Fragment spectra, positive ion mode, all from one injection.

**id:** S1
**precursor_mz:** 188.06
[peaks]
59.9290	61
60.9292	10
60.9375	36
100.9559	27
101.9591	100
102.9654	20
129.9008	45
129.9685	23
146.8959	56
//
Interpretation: Reads as inorganic or metal-containing ion. Confidence 0.80. Retention 876 s.

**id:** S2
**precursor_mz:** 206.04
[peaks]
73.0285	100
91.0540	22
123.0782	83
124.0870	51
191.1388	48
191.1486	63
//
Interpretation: Unassigned. Retention 876 s.

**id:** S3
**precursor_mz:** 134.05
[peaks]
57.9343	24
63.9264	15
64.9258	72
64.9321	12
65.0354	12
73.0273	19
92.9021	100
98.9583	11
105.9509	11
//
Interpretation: Reads as inorganic or metal-containing ion. Confidence 0.80. Retention 876 s.

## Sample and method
MS platform: ABI Sciex 5600 TripleTOF
Study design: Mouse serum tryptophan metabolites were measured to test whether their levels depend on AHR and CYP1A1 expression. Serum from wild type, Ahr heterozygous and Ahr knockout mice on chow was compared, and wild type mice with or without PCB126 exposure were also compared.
Sample metadata: run type: standard; chromatography: Reversed phase; ACQUITY UPLC BEH C18 (100 x 2.1mm,1.7um); material: Blood (serum)
Data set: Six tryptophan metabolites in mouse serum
